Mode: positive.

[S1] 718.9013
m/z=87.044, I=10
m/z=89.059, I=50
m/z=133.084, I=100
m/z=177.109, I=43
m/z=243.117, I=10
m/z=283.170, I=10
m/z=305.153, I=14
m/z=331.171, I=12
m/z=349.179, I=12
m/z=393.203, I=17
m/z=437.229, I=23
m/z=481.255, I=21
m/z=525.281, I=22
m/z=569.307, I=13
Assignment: By mass alone: 89.059 C4H9O2+, 87.044 C4H7O2+. Often a marker: 89.059 (polyethylene glycol unit); isomers are possible. Formula: undetermined. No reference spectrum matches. It comes off at 4.5 min.

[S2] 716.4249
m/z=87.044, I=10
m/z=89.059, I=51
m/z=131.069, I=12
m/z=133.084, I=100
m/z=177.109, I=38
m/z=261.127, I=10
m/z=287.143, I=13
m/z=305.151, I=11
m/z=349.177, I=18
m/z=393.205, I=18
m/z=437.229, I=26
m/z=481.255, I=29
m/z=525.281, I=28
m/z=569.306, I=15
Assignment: By mass alone: 89.059 C4H9O2+, 87.044 C4H7O2+. Often a marker: 89.059 (polyethylene glycol unit); isomers are possible. Formula: undetermined. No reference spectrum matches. It comes off at 4.5 min.

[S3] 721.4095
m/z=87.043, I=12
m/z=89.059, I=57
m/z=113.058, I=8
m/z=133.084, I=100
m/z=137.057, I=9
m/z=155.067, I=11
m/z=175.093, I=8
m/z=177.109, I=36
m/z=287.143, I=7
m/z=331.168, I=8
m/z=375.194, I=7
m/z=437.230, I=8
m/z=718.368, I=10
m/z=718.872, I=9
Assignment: By mass alone: 89.059 C4H9O2+, 87.043 C4H7O2+. Often a marker: 89.059 (polyethylene glycol unit); isomers are possible. Formula: undetermined. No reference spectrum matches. It comes off at 4.5 min.

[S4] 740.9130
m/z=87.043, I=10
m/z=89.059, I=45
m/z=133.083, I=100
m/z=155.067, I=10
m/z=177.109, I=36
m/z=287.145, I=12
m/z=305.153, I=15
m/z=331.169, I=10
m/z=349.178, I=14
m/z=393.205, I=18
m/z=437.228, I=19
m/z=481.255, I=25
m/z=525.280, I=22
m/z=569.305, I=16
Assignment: By mass alone: 89.059 C4H9O2+, 87.043 C4H7O2+. Often a marker: 89.059 (polyethylene glycol unit); isomers are possible. Formula: undetermined. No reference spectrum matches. It comes off at 4.5 min.

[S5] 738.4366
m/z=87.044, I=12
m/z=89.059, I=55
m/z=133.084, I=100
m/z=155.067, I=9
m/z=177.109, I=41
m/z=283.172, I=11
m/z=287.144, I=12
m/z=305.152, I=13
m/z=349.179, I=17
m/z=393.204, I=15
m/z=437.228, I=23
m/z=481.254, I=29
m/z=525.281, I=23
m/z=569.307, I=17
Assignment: By mass alone: 89.059 C4H9O2+, 87.044 C4H7O2+. Often a marker: 89.059 (polyethylene glycol unit); isomers are possible. Formula: undetermined. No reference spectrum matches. It comes off at 4.5 min.

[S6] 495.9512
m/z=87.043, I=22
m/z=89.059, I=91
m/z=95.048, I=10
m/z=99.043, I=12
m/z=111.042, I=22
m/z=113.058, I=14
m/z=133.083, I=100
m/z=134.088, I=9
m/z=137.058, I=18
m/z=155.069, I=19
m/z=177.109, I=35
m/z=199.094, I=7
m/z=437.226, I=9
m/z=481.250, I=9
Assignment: By mass alone: 89.059 C4H9O2+, 87.043 C4H7O2+. Often a marker: 89.059 (polyethylene glycol unit); isomers are possible. Formula: undetermined. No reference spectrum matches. It comes off at 4.6 min.

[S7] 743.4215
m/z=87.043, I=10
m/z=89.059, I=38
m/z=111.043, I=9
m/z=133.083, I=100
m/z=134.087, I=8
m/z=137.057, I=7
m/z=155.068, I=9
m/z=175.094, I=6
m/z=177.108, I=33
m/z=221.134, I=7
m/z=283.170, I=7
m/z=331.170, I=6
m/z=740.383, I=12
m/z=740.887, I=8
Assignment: By mass alone: 89.059 C4H9O2+, 87.043 C4H7O2+. Often a marker: 89.059 (polyethylene glycol unit); isomers are possible. Formula: undetermined. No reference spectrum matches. It comes off at 4.6 min.

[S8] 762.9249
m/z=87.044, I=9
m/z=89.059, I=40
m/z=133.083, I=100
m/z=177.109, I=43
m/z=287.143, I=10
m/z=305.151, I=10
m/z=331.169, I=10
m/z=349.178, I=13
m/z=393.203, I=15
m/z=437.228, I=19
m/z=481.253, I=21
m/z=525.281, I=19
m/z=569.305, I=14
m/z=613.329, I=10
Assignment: By mass alone: 89.059 C4H9O2+, 87.044 C4H7O2+. Often a marker: 89.059 (polyethylene glycol unit); isomers are possible. Formula: undetermined. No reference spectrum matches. It comes off at 4.6 min.

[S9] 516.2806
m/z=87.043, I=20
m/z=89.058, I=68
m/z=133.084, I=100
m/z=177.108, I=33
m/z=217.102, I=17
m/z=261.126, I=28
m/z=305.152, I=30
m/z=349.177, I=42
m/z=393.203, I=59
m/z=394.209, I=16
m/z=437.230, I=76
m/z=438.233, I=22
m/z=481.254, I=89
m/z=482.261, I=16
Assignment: By mass alone: 89.058 C4H9O2+, 87.043 C4H7O2+. Often a marker: 89.058 (polyethylene glycol unit); isomers are possible. Formula: undetermined. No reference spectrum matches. It comes off at 4.6 min.

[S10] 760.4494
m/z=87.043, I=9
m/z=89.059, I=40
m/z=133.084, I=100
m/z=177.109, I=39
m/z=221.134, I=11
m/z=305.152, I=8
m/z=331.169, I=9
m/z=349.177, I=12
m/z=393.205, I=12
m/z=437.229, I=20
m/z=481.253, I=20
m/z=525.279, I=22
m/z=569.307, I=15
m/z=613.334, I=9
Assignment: By mass alone: 89.059 C4H9O2+, 87.043 C4H7O2+. Often a marker: 89.059 (polyethylene glycol unit); isomers are possible. Formula: undetermined. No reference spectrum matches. It comes off at 4.6 min.

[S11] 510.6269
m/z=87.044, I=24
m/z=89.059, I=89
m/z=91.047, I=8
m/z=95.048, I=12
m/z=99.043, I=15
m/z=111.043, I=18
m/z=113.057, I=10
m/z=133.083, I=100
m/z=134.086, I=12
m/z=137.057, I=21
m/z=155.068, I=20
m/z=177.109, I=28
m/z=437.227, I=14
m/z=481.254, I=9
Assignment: By mass alone: 89.059 C4H9O2+, 87.044 C4H7O2+. Often a marker: 89.059 (polyethylene glycol unit); isomers are possible. Formula: undetermined. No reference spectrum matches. It comes off at 4.6 min.

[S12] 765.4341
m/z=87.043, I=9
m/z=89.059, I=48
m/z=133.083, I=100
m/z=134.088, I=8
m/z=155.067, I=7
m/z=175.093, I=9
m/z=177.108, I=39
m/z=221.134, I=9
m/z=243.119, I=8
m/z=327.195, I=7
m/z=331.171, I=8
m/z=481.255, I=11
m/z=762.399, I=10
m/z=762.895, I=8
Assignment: Best ion formula, uncertain: C41H65O13+. This scan alone may not settle the call. Some main peaks are unassigned, so the spectrum may be mixed. It comes off at 4.6 min.

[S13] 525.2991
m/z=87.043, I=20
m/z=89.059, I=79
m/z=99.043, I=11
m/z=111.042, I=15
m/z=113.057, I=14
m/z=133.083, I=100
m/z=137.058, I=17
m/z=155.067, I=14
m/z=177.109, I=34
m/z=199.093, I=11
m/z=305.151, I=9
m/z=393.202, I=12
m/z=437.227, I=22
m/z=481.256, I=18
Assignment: Best ion formula, uncertain: C29H41N4O5+. This scan alone may not settle the call. It comes off at 4.6 min.
Assigned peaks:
- 87.043 = C4H7O2+
- 99.043 = C5H7O2+
- 155.067 = C3H11N2O5+
- 393.202 = C25H29O4+
- 437.227 = C27H33O5+

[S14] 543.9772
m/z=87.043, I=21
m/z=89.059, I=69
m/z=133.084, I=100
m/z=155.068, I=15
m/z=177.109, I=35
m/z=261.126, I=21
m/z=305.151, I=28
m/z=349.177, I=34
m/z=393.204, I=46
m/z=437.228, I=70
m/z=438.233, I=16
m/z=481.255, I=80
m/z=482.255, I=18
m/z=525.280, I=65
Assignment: By mass alone: 89.059 C4H9O2+, 87.043 C4H7O2+. Often a marker: 89.059 (polyethylene glycol unit); isomers are possible. Formula: undetermined. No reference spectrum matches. It comes off at 4.6 min.

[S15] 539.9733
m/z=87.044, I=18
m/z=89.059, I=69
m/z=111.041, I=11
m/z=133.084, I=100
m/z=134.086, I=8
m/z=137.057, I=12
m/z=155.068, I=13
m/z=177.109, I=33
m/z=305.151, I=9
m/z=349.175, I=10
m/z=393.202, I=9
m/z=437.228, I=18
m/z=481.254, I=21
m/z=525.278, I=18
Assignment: By mass alone: 89.059 C4H9O2+, 87.044 C4H7O2+. Often a marker: 89.059 (polyethylene glycol unit); isomers are possible. Formula: undetermined. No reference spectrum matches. It comes off at 4.6 min.

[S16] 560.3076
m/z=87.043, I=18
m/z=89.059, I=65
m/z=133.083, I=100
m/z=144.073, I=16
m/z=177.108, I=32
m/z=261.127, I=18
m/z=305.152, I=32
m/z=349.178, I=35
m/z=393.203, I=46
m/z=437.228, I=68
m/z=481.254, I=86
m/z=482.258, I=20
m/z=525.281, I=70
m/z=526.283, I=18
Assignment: By mass alone: 89.059 C4H9O2+, 87.043 C4H7O2+. Often a marker: 89.059 (polyethylene glycol unit); isomers are possible. Formula: undetermined. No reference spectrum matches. It comes off at 4.6 min.

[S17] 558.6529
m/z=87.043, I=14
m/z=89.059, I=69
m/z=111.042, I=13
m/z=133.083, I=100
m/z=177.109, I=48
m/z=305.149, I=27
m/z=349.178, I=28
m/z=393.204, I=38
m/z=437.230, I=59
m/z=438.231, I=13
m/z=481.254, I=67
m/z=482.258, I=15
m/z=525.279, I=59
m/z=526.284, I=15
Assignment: By mass alone: 89.059 C4H9O2+, 87.043 C4H7O2+. Often a marker: 89.059 (polyethylene glycol unit); isomers are possible. Formula: undetermined. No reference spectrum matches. It comes off at 4.6 min.

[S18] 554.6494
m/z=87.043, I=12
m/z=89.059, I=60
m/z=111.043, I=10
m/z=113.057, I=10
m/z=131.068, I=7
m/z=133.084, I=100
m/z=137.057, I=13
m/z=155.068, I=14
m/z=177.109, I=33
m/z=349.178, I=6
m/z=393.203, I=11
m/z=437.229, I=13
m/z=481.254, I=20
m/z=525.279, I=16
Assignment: By mass alone: 89.059 C4H9O2+, 87.043 C4H7O2+. Often a marker: 89.059 (polyethylene glycol unit); isomers are possible. Formula: undetermined. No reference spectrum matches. It comes off at 4.7 min.

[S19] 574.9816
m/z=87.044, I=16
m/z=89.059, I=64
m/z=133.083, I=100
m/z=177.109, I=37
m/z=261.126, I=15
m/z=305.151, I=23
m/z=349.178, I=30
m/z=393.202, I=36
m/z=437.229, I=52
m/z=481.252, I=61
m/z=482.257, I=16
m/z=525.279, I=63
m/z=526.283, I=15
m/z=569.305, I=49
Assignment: By mass alone: 89.059 C4H9O2+, 87.044 C4H7O2+. Often a marker: 89.059 (polyethylene glycol unit); isomers are possible. Formula: undetermined. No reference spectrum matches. It comes off at 4.7 min.

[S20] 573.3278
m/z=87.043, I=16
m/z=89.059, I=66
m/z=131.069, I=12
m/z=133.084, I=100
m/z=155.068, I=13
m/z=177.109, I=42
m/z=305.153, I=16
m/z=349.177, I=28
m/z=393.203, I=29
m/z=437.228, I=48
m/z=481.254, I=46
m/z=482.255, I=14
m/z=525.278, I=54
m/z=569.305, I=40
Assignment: By mass alone: 89.059 C4H9O2+, 87.043 C4H7O2+. Often a marker: 89.059 (polyethylene glycol unit); isomers are possible. Formula: undetermined. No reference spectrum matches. It comes off at 4.7 min.

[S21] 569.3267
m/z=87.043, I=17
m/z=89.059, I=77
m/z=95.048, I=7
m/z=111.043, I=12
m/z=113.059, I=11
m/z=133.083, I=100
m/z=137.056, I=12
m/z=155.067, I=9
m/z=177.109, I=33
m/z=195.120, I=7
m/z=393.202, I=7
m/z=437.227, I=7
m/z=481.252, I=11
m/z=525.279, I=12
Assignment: By mass alone: 89.059 C4H9O2+, 87.043 C4H7O2+. Often a marker: 89.059 (polyethylene glycol unit); isomers are possible. Formula: undetermined. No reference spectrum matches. It comes off at 4.7 min.

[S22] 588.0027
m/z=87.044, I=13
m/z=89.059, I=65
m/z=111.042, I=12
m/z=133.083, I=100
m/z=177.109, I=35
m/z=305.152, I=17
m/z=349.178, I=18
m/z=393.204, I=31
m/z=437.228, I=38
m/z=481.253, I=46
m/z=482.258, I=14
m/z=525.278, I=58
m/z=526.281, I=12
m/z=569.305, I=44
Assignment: By mass alone: 89.059 C4H9O2+, 87.044 C4H7O2+. Often a marker: 89.059 (polyethylene glycol unit); isomers are possible. Formula: undetermined. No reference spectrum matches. It comes off at 4.7 min.

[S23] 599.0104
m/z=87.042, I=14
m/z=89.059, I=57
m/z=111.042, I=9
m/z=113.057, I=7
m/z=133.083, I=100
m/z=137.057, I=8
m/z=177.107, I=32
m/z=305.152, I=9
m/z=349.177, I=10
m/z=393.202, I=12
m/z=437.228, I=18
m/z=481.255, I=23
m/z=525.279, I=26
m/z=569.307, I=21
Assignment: By mass alone: 89.059 C4H9O2+, 87.042 C4H7O2+. Often a marker: 89.059 (polyethylene glycol unit); isomers are possible. Formula: undetermined. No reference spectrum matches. It comes off at 4.7 min.

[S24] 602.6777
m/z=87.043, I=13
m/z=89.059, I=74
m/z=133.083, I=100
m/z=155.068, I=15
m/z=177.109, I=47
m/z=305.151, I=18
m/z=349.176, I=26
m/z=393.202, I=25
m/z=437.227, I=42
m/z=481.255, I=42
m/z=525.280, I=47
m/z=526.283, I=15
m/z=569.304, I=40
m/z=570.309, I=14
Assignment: By mass alone: 89.059 C4H9O2+, 87.043 C4H7O2+. Often a marker: 89.059 (polyethylene glycol unit); isomers are possible. Formula: undetermined. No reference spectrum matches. It comes off at 4.7 min.

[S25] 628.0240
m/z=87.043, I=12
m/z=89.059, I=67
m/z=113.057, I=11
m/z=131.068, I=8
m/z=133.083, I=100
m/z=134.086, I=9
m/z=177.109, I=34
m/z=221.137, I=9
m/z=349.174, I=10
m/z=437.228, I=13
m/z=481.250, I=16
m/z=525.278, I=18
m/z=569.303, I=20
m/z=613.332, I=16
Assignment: By mass alone: 89.059 C4H9O2+, 87.043 C4H7O2+. Often a marker: 89.059 (polyethylene glycol unit); isomers are possible. Formula: undetermined. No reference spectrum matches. It comes off at 4.8 min.

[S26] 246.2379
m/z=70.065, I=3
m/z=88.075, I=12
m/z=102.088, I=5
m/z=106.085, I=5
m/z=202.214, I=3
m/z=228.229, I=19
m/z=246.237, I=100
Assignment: Precursor loses H2O to 228.229. Formula: undetermined. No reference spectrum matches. It comes off at 5.0 min.

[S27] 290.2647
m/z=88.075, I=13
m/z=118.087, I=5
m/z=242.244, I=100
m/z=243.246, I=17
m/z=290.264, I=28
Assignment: Best ion formula, uncertain: C16H36NO3+. This scan alone may not settle the call. Some main peaks are unassigned, so the spectrum may be mixed. It comes off at 5.8 min.

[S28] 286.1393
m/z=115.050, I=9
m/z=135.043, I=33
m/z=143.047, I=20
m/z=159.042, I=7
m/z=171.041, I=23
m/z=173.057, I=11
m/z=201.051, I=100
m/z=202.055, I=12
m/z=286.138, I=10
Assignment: Best ion formula, uncertain: C17H20NO3+. This scan alone may not settle the call. Some main peaks are unassigned, so the spectrum may be mixed. It comes off at 6.0 min.

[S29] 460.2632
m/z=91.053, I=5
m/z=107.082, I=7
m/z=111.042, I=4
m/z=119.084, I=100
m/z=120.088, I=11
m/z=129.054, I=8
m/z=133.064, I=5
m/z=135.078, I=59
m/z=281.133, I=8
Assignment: Formula candidates: C21H38N3O8+ (score 0.09, explains 100%). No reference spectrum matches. It comes off at 6.3 min.

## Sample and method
Source given for the study: food metagenome
Instrument: maXis
Material: Pork_bacon_smoked_or_cured_cooked
Extract: ethanol-water (19:1)
Method: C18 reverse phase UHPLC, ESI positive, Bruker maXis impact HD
Setting: solid material, frozen
Data set: GFOP - Food - Beverage - Data set 1
